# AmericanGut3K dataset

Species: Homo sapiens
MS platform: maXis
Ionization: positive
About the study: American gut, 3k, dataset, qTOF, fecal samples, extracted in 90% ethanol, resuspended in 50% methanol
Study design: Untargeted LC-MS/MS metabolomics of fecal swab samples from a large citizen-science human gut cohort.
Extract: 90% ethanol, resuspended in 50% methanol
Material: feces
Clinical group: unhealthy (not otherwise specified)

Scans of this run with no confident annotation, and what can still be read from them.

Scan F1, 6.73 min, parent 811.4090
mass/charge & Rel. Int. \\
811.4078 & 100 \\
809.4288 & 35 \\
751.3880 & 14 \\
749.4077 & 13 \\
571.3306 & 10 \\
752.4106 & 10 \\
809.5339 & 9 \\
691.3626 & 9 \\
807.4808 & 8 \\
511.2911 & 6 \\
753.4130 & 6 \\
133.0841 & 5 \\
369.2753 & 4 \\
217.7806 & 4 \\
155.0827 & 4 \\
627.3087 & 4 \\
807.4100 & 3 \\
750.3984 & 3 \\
Tentative composition C39H64NaO16+. This scan alone may not settle the call.

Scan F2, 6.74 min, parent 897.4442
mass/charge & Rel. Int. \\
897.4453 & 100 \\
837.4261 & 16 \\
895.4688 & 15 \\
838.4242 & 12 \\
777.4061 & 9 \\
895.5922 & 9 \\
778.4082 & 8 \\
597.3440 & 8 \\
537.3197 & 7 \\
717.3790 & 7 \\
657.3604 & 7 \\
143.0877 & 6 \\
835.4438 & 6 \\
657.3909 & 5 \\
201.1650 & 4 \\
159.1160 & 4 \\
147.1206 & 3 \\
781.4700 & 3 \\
Tentative composition C43H70NaO18+. This scan alone may not settle the call.

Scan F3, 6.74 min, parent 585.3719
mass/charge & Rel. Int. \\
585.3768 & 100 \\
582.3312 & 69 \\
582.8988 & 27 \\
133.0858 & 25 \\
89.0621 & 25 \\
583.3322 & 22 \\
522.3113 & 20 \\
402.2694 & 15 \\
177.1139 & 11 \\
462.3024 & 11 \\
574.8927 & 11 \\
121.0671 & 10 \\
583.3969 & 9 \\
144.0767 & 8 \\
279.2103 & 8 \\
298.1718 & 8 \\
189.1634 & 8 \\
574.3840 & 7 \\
Fragments with one fitting formula: 144.0767 C5H10N3O2+. No formula scored well. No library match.

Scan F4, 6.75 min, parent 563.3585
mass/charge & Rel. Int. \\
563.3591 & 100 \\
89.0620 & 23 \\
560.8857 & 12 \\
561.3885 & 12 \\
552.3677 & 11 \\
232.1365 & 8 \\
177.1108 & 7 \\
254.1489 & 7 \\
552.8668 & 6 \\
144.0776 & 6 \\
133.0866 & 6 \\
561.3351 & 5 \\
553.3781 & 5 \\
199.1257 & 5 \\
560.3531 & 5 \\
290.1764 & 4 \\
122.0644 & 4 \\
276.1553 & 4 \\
Tentative composition C30H52NaO8+. This ion alone may not settle the call.

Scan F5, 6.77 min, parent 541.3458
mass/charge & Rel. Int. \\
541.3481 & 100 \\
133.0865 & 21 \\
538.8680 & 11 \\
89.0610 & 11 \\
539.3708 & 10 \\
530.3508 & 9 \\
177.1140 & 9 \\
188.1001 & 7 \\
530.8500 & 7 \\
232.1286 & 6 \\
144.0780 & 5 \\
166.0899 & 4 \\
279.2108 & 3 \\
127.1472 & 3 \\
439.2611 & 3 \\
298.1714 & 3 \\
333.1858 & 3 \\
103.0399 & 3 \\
Fragments with one fitting formula: 133.0865 C6H13O3+, 103.0399 C4H7O3+. No formula scored well. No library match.

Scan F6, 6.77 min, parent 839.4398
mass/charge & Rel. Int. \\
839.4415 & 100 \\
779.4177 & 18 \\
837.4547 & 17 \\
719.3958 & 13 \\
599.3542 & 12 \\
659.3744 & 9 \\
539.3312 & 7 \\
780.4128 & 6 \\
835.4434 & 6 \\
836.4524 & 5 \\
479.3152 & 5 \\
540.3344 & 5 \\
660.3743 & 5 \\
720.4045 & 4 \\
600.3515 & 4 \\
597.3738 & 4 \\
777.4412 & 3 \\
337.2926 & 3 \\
Tentative composition C41H68NaO16+. This scan alone may not settle the call.

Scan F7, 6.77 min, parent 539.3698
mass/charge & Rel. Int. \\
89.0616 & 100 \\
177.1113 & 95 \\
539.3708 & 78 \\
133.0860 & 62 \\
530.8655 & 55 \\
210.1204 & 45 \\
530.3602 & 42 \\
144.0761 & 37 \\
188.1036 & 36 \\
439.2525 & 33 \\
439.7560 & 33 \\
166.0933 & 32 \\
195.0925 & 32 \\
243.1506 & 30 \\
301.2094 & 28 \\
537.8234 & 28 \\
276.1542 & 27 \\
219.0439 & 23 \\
No formula scored well. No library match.

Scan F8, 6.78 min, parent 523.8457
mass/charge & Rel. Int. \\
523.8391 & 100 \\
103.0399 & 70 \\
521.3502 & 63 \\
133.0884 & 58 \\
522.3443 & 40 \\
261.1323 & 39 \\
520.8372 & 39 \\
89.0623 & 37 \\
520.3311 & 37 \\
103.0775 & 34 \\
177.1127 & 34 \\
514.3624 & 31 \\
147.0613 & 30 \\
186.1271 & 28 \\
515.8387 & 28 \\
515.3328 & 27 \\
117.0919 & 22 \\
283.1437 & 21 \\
Fragments with one fitting formula: 117.0919 C6H13O2+, 103.0399 C4H7O3+. No formula scored well. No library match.

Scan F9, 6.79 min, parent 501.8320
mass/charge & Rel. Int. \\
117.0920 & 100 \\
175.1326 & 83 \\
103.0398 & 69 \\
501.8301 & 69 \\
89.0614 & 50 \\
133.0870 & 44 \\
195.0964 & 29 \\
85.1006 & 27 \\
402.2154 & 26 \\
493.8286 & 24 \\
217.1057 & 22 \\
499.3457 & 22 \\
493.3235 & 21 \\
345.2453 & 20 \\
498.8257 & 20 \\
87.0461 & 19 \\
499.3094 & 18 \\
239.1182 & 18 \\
Fragments with one fitting formula: 133.0870 C6H13O3+, 117.0920 C6H13O2+, 103.0398 C4H7O3+. No formula scored well. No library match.

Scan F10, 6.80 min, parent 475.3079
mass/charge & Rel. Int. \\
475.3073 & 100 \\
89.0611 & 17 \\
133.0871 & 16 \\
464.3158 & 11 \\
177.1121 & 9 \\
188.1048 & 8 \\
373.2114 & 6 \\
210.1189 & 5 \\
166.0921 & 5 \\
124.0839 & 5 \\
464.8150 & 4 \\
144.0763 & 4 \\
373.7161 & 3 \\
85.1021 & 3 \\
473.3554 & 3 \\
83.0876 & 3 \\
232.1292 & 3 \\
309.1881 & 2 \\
Fragments with one fitting formula: 133.0871 C6H13O3+, 85.1021 C6H13+. No formula scored well. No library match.

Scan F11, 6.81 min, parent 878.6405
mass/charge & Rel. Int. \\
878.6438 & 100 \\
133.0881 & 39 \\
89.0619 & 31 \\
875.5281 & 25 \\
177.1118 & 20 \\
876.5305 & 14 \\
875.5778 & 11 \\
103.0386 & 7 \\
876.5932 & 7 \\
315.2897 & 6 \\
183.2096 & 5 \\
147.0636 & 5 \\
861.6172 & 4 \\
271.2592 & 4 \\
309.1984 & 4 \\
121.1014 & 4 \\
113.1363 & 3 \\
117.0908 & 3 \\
Likely formula C43H88O16 ([M+NH4]+, ion C43H92NO16+).

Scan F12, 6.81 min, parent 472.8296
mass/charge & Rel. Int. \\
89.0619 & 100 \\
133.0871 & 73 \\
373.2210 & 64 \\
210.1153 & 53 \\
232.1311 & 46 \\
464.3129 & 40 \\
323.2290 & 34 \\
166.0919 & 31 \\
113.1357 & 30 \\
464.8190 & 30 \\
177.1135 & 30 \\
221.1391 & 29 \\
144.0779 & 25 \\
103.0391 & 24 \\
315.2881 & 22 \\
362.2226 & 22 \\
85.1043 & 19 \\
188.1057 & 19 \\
Fragments with one fitting formula: 133.0871 C6H13O3+, 103.0391 C4H7O3+. No formula scored well. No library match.

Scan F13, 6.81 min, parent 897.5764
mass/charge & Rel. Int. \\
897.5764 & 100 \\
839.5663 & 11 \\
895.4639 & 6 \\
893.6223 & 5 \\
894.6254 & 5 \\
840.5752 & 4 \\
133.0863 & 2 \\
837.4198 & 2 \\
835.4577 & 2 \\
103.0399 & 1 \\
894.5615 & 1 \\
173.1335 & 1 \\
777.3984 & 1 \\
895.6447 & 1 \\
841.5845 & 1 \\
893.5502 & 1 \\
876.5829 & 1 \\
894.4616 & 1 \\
Tentative composition C43H86NaO17+. This ion alone may not settle the call.

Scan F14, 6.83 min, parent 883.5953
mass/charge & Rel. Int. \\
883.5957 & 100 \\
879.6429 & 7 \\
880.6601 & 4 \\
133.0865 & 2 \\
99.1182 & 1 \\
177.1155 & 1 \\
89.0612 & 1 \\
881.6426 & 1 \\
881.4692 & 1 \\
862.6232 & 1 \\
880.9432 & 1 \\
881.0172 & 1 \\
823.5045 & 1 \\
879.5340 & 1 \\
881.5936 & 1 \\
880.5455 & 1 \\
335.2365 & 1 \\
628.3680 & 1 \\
Tentative composition C43H88NaO16+. This ion alone may not settle the call.

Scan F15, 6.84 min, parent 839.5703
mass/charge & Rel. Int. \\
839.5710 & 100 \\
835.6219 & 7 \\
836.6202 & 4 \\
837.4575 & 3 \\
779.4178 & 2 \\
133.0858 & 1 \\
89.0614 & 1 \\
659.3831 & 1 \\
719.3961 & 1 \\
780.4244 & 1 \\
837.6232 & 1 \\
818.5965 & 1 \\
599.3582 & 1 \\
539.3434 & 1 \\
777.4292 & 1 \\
Tentative composition C41H84NaO15+. This ion alone may not settle the call.

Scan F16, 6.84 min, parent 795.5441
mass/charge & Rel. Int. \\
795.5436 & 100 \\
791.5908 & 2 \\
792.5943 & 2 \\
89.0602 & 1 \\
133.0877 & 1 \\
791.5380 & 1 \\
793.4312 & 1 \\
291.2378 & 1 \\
Composition C39H80NaO14+; not identified further. This ion alone may not settle the call.

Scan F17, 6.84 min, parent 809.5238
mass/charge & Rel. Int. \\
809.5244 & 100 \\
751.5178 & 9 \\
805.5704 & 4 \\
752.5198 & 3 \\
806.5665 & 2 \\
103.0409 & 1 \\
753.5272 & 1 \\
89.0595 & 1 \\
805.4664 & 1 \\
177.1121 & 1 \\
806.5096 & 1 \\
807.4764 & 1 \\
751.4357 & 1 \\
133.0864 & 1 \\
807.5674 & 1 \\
Tentative composition C39H78NaO15+.

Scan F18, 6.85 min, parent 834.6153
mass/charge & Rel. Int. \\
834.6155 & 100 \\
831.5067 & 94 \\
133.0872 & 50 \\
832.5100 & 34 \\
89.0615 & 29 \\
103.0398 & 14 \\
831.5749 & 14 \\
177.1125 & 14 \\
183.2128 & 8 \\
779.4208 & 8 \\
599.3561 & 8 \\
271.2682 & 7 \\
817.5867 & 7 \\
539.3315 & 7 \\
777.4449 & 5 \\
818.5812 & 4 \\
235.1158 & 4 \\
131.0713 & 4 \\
Tentative composition C41H88NO15+. This scan alone may not settle the call.

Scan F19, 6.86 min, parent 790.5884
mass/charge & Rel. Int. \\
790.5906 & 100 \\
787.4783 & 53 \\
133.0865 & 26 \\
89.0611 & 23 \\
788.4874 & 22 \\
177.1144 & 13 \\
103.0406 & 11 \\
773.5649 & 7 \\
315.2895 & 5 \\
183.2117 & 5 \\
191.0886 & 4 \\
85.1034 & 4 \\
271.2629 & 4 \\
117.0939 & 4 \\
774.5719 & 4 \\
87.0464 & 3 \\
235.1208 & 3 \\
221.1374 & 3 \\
Composition C39H84NO14+; not identified further. This scan alone may not settle the call.

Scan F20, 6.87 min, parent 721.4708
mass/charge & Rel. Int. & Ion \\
721.4707 & 100 & C35H70NaO13+ (precursor) \\
663.4656 & 9 & C33H68NaO11+ \\
664.4678 & 3 &  \\
718.5076 & 2 &  \\
717.5142 & 2 &  \\
665.4685 & 1 &  \\
103.0407 & 1 &  \\
718.4288 & 1 &  \\
133.0873 & 1 & C6H13O3+ \\
Tentatively CCCCCCCCCCCCCOCCOCCOCCOCCOCCOCCOCCOCCOCCOCCOCC(=O)O or a related isomer (C35H70O13, [M+Na]+). Estimated probability 0.70.
Structure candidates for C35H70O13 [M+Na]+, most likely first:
- CCCCCCCCCCCCCOCCOCCOCCOCCOCCOCCOCCOCCOCCOCCOCC(=O)O 0.70
- other 0.30

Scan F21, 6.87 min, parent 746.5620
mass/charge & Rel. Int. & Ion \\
746.5626 & 100 & C37H80NO13+ (precursor) \\
743.4549 & 42 &  \\
89.0610 & 32 & C4H9O2+ \\
133.0867 & 30 & C6H13O3+ \\
744.4562 & 23 &  \\
177.1132 & 16 & C8H17O4+ \\
729.5377 & 9 & C37H77O13+ \\
103.0400 & 8 & C4H7O3+ \\
271.2669 & 8 &  \\
315.2894 & 7 & C19H39O3+ \\
183.2120 & 6 & C13H27+ \\
87.0462 & 4 &  \\
730.5329 & 4 & C36H76NO13+ \\
161.1173 & 4 & C8H17O3+ \\
221.1400 & 3 & C10H21O5+ \\
117.0929 & 3 &  \\
235.1174 & 3 &  \\
279.1451 & 3 & C12H23O7+ \\
Likely formula C37H76O13 ([M+NH4]+, ion C37H80NO13+). Estimated probability 0.74.
Structure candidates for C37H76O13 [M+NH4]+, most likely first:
- CCCCCCCCCCCCCOCCOCCOCCOCCOCCOCCOCCOCCOCCOCCOCCOCCO 0.32
- CC(C)CCCCCCCCCCOCCOCCOCCOCCOCCOCCOCCOCCOCCOCCOCCOCCO 0.03
- other 0.65

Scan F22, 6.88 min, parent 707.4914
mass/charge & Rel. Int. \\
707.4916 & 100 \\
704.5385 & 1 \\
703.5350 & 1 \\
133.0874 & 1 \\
Tentative composition C35H72NaO12+. This ion alone may not settle the call.

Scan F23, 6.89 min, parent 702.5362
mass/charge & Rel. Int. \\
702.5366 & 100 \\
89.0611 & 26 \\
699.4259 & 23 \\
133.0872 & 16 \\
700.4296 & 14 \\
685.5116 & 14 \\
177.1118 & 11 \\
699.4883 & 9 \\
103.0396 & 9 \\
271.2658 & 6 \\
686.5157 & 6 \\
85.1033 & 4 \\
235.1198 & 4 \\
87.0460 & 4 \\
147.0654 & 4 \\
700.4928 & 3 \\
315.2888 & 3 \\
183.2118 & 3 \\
Likely formula C35H72O12 ([M+NH4]+, ion C35H76NO12+).

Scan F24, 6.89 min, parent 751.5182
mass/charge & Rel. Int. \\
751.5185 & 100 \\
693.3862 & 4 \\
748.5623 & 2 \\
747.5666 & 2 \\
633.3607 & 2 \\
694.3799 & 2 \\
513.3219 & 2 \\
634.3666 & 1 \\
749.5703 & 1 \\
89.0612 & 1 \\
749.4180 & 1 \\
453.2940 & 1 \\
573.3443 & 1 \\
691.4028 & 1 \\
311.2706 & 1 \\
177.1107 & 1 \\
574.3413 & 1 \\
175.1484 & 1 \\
Tentative composition C37H76NaO13+. This ion alone may not settle the call.

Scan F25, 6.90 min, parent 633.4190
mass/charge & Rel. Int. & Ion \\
633.4185 & 100 & C31H62NaO11+ (precursor) \\
575.4131 & 10 & C29H60NaO9+ \\
576.4180 & 3 &  \\
630.4624 & 1 &  \\
577.4212 & 1 &  \\
631.4667 & 1 &  \\
[M+Na]+ of C31H62O11; probably CCCCCCCCCCCCCOCCOCCOCCOCCOCCOCCOCCOCCOCC(=O)O or a near isomer. Estimated probability 0.78.
Structure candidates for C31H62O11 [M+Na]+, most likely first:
- CCCCCCCCCCCCCOCCOCCOCCOCCOCCOCCOCCOCCOCC(=O)O 0.78
- other 0.22
